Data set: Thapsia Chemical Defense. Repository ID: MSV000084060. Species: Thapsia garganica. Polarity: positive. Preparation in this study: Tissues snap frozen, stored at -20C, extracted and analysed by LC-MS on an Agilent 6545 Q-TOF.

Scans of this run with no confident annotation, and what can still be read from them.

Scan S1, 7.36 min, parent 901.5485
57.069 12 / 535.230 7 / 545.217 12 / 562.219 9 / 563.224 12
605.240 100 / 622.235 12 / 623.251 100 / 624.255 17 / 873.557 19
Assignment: Ion formula probably C55H73N4O7+. (p = 0.64).
Peak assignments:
- m/z 57.069 C4H9+
- m/z 535.230 C32H31N4O4+
- m/z 545.217 C33H29N4O4+
- m/z 562.219 C35H32NO6+
- m/z 563.224 C33H31N4O5+
- m/z 605.240 C35H33N4O6+
- m/z 623.251 C35H35N4O7+
Chance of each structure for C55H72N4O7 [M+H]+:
- C=Cc1c(C)c2cc3nc(c4c5[nH]c(cc6nc(cc1[nH]2)C(C=O)=C6CC)c(C)c5C(=O)C4(O)C(=O)OC)C(CCC(=O)OCC=C(C)CCCC(C)CCCC(C)CCCC(C)C)C3C 0.43
- not listed 0.57

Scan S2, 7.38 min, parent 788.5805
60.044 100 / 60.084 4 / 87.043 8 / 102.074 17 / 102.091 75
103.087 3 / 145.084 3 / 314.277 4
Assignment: Fragments with one fitting formula: 87.043 C4H7O2+, 60.044 C2H6NO+. No confident formula. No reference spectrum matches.

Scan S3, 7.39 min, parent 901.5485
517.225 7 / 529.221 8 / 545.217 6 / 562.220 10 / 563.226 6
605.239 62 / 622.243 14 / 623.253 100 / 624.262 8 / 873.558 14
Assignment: Ion formula probably C55H73N4O7+. (p = 0.64).
Peak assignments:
- m/z 517.225 C32H29N4O3+
- m/z 545.217 C33H29N4O4+
- m/z 562.220 C35H32NO6+
- m/z 563.226 C33H31N4O5+
- m/z 605.239 C35H33N4O6+
- m/z 622.243 C35H34N4O7+•
- m/z 623.253 C35H35N4O7+
Chance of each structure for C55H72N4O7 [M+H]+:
- C=Cc1c(C)c2cc3nc(c4c5[nH]c(cc6nc(cc1[nH]2)C(C=O)=C6CC)c(C)c5C(=O)C4(O)C(=O)OC)C(CCC(=O)OCC=C(C)CCCC(C)CCCC(C)CCCC(C)C)C3C 0.43
- not listed 0.57

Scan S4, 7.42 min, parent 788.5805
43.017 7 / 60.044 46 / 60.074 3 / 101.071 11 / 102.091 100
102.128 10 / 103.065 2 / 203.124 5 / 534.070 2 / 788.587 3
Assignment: Fragments with one fitting formula: 102.128 C6H16N+, 101.071 C4H9N2O+, 60.044 C2H6NO+, 43.017 C2H3O+. No confident formula. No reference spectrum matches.

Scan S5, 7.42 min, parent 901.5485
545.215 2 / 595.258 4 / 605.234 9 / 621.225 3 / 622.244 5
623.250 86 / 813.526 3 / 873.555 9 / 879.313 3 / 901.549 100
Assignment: [M+H]+ of C55H72N4O7; a weak lead is C=CC1=C(C)C2=NC1=CC1=NC(=C(CC)C1=CO)C=c1[nH]c3c(c1C)C(=O)C(O)(C(=O)OC)C=3C1=NC(=C2)C(C)C1CCC(=O)OCC=C(C)CCCC(C)CCCC(C)CCCC(C)C or something close to it. (p = 0.54).
Peak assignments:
- m/z 595.258 C34H35N4O6+
- m/z 605.234 C35H33N4O6+
- m/z 623.250 C35H35N4O7+
- m/z 873.555 C54H73N4O6+ (CO lost)
- m/z 901.549 C55H73N4O7+ precursor
Chance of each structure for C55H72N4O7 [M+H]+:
- C=CC1=C(C)C2=NC1=CC1=NC(=C(CC)C1=CO)C=c1[nH]c3c(c1C)C(=O)C(O)(C(=O)OC)C=3C1=NC(=C2)C(C)C1CCC(=O)OCC=C(C)CCCC(C)CCCC(C)CCCC(C)C 0.54
- not listed 0.46

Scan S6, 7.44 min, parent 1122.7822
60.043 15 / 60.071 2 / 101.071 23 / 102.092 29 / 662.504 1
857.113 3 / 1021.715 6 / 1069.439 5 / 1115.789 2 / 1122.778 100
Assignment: Fragments with one fitting formula: 102.092 C5H12NO+, 101.071 C4H9N2O+. No confident formula. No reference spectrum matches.

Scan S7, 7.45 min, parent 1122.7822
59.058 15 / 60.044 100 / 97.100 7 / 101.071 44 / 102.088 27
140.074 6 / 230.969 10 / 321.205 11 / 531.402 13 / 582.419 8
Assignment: Fragments with one fitting formula: 101.071 C4H9N2O+, 97.100 C7H13+, 60.044 C2H6NO+. No confident formula. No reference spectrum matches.

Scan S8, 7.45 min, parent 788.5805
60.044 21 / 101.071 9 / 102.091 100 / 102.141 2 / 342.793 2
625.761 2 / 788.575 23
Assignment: Fragments with one fitting formula: 101.071 C4H9N2O+, 60.044 C2H6NO+. No confident formula. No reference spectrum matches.
